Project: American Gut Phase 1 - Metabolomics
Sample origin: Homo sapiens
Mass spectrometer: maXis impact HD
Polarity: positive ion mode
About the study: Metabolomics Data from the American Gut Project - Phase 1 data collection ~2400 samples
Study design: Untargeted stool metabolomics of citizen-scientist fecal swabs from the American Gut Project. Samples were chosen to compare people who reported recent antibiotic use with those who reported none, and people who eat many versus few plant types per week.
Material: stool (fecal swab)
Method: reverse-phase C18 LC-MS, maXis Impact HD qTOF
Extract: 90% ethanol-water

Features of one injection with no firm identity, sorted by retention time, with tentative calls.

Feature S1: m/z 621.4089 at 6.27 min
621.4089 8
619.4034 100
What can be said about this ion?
Likely formula C30H60O11 ([M+Na]+, ion C30H60NaO11+). The selected precursor is its M+2 isotope peak.

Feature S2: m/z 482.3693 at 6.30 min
482.3685 7 C24H52NO8+ precursor
466.3455 4
465.3428 12 C24H49O8+
228.2051 16
227.2013 100 C14H27O2+
177.1136 2
133.0867 3
What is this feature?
Likely CCCCCCCCCCCC(=O)OCCOCCOCCOCCOCCOCCO or a close isomer (C24H48O8, [M+NH4]+). Class: Fatty Acyls.
Ranked candidates for C24H48O8 [M+NH4]+: CCCCCCCCCCCC(=O)OCCOCCOCCOCCOCCOCCO (0.77); something else (0.23)

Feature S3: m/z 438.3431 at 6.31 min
422.3175 4
421.3170 12 C22H45O7+
228.2038 13
227.2013 100 C14H27O2+
What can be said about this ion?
Likely CCCCCCCCCCCC(=O)OCCOCCOCCOCCOCCO or a close isomer (C22H44O7, [M+NH4]+). Class: Fatty Acyls.
Ranked candidates for C22H44O7 [M+NH4]+: CCCCCCCCCCCC(=O)OCCOCCOCCOCCOCCO (0.75); something else (0.25)

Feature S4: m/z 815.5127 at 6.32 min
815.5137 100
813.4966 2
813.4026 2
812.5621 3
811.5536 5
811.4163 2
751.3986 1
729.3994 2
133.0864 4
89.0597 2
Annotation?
Tentative composition C41H76NaO14+. This ion alone may not settle the call.

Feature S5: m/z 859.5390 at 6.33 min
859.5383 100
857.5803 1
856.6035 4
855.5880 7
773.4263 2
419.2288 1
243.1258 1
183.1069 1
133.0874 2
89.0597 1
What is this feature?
Tentative composition C43H80NaO15+. This scan alone may not settle the call.

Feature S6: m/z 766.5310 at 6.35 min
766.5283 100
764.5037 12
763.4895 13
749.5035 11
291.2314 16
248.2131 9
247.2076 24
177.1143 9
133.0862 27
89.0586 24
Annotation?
Tentative composition C39H76NO13+.

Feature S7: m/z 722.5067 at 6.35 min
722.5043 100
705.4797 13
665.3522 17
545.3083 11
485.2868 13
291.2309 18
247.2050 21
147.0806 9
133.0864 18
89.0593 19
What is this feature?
Tentative composition C37H72NO12+.

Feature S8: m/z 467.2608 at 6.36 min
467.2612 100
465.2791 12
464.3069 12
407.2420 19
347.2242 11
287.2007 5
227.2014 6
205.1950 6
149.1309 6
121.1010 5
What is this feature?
Tentative composition C23H40NaO8+.

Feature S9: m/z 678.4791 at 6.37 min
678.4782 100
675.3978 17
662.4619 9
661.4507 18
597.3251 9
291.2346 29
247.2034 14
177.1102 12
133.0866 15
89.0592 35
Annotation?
Likely formula C35H64O11 ([M+NH4]+, ion C35H68NO11+).

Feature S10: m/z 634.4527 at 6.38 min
634.4532 100 C33H64NO10+ precursor
618.4340 10
617.4255 22 C33H61O10+
291.2308 12 C19H31O2+
247.2059 11 C17H27O+
133.0847 16
103.0392 3 C4H7O3+
89.0591 13 C4H9O2+
87.0446 4 C4H7O2+
85.1008 5 C6H13+
What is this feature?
[M+NH4]+ of C33H60O10; best candidate, uncertain: Nonoxynol-9, CCCCCCCCCc1ccc(OCCOCCOCCOCCOCCOCCOCCOCCOCCO)cc1.
Ranked candidates for C33H60O10 [M+NH4]+: Nonoxynol-9, CCCCCCCCCc1ccc(OCCOCCOCCOCCOCCOCCOCCOCCOCCO)cc1 (0.58); something else (0.42)

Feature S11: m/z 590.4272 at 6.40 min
590.4276 100 C31H60NO9+ precursor
574.4028 15
573.4029 43 C31H57O9+
447.2554 11
291.2317 8 C19H31O2+
247.2065 22 C17H27O+
133.0862 32
121.0653 11 C8H9O+
89.0597 26
85.1001 16
Which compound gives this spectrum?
Likely formula C31H56O9 ([M+NH4]+, ion C31H60NO9+).
Ranked candidates for C31H56O9 [M+NH4]+: CCCCCCC(C)(C)c1ccc(OCCOCCOCCOCCOCCOCCOCCOCCO)cc1 (0.19); CCCCCCCCCc1ccc(OCCOCCOCCOCCOCCOCCOCCOCCO)cc1 (0.18); something else (0.63)

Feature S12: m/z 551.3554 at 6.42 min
551.3547 100 C31H51O8+ precursor
493.2786 5 C27H41O8+
433.2561 4 C25H37O6+
373.2353 2 C23H33O4+
291.2367 2
231.2104 4 C17H27+
177.1127 3
161.1321 2 C12H17+
133.0882 3
89.0603 2
What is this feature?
Tentative composition C31H51O8+. This scan alone may not settle the call.

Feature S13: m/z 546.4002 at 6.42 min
546.3993 100 C29H56NO8+ precursor
531.3726 17
530.3699 28 C28H52NO8+
529.3756 100 C29H53O8+
403.2402 15
291.2320 23 C19H31O2+
247.2010 16
177.1130 23
133.0872 48
89.0584 21
What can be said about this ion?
Tentative composition C29H56NO8+.

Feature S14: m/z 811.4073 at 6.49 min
811.4101 100 C39H64NaO16+ precursor
809.4274 24
807.5154 4
752.4024 4 C39H60O14+•
751.3884 14 C37H60NaO14+
749.4081 8 C38H62NaO13+
691.3650 7
631.3481 9 C33H52NaO10+
571.3225 7 C31H48NaO8+
451.2837 3 C27H40NaO4+
What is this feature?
Tentative composition C39H64NaO16+.

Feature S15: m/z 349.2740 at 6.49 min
349.2729 100 C22H37O3+ precursor
331.2555 3
294.2120 3
293.2112 9 C18H29O3+
227.2019 6 C14H27O2+
180.1452 9
179.1431 29 C12H19O+
123.0795 25 C8H11O+
119.0879 3
83.0875 3
Identity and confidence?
Tentative composition C22H37O3+.
Ranked candidates for C22H36O3 [M+H]+: CCCC=Cc1oc(CCCCCCCCCCC(=O)O)c(C)c1C (0.14); 12,15-Epoxy-13,14-dimethyleicosa-10,12,14-trienoic acid, CCCCCc1oc(C=CCCCCCCCCC(=O)O)c(C)c1C (0.10); 3-(2,3,6-tributyl-4-hydroxy-5-methylphenyl)propanoic acid, CCCCc1c(C)c(O)c(CCCC)c(CCCC)c1CCC(=O)O (0.04); C=CCC1(C(C)C)CCC(C)(C(O)CC(=O)C(C)=CCCC(=C)C)O1 (0.04); something else (0.68)

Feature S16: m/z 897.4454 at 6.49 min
897.4467 100 C43H70NaO18+ precursor
895.4604 44
893.4669 10
837.4269 17
777.4083 12
717.3815 6 C37H58NaO12+
657.3657 7
597.3408 13 C33H50NaO8+
537.3194 8 C31H46NaO6+
227.1801 6 C17H23+
Best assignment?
Tentative composition C43H70NaO18+. This scan alone may not settle the call.

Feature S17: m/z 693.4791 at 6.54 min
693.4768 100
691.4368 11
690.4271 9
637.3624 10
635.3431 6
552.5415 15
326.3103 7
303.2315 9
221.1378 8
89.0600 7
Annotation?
Tentative composition C36H69O12+. This scan alone may not settle the call.

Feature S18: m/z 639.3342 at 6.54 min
639.3367 100 C31H52NaO12+ precursor
637.3578 25
580.3070 8
579.3165 24
577.3350 4 C30H50NaO9+
519.2910 19 C27H44NaO8+
517.3242 5 C23H49O12+
459.2735 14 C25H40NaO6+
258.2296 5
257.2257 5 C19H29+
What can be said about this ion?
Tentative composition C31H52NaO12+. This scan alone may not settle the call.

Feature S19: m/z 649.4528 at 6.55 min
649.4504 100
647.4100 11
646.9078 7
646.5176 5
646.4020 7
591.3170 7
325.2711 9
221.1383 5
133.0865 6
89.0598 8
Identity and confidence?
Tentative composition C32H66NaO11+. This scan alone may not settle the call.

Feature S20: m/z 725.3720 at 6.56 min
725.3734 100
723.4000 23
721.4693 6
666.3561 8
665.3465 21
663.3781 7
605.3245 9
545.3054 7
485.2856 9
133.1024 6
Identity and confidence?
Tentative composition C35H58NaO14+. This scan alone may not settle the call.

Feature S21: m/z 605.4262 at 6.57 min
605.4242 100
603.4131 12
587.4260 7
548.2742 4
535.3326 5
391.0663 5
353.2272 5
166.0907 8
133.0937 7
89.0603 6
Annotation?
Tentative composition C30H62NaO10+. This scan alone may not settle the call.

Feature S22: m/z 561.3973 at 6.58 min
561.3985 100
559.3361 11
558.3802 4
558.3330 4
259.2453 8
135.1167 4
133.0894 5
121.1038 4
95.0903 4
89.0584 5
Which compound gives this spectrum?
Tentative composition C28H58NaO9+. This scan alone may not settle the call.

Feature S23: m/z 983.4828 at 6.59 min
983.4797 100 C47H76NaO20+ precursor
981.6466 8
981.4980 24
980.4972 6
924.4679 7
923.4576 15 C45H72NaO18+
921.4919 8
803.4212 8 C41H64NaO14+
743.3987 9 C39H60NaO12+
119.0891 5
What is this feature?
Composition C47H76NaO20+; not identified further. This scan alone may not settle the call.

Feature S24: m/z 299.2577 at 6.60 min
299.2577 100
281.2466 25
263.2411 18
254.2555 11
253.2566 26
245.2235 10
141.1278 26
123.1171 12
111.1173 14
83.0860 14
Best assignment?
Likely formula C18H34O3 ([M+H]+, ion C18H35O3+).

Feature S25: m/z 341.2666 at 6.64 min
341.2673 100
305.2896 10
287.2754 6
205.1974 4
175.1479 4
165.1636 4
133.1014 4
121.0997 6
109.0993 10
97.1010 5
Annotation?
Tentative composition C20H37O4+. This scan alone may not settle the call.

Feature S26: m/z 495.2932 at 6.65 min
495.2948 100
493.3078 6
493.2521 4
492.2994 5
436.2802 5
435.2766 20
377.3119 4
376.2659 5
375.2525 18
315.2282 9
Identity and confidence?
Tentative composition C25H44NaO8+.

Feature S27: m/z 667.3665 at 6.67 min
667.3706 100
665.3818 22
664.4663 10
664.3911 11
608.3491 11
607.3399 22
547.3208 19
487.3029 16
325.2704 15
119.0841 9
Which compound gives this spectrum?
Mass differences fit C6H12O6 to 487.3029. No confident formula. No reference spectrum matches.

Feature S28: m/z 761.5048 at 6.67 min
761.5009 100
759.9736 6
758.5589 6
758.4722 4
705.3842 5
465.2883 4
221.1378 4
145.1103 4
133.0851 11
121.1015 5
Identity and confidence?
Tentative composition C40H73O13+. This scan alone may not settle the call.

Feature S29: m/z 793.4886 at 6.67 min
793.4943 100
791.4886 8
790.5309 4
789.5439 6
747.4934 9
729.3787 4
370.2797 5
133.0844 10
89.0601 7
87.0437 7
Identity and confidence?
Tentative composition C38H74NaO15+. This ion alone may not settle the call.

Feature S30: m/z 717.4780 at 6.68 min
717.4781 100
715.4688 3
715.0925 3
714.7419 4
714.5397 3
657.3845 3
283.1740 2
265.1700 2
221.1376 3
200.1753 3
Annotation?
Tentative composition C38H69O12+. This scan alone may not settle the call.

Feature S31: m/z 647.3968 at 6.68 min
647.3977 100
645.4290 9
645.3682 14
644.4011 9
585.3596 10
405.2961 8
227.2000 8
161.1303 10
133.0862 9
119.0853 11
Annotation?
Low-mass fragments fit 133.0862 C6H13O3+, 119.0853 C9H11+. Often a marker: 133.0862 (polyethylene glycol unit); isomers are possible. No confident formula. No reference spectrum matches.

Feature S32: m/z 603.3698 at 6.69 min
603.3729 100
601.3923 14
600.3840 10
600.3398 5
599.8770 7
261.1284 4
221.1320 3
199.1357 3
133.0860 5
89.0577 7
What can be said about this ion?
Tentative composition C29H56NaO11+. This ion alone may not settle the call.

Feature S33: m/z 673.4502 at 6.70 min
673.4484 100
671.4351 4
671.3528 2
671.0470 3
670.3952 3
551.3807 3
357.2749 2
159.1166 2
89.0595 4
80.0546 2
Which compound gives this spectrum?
Tentative composition C36H65O11+. This scan alone may not settle the call.

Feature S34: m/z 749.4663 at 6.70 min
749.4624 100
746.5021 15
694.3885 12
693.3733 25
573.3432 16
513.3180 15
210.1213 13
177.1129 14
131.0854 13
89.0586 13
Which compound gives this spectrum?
Composition C36H70NaO14+; not identified further. This ion alone may not settle the call.
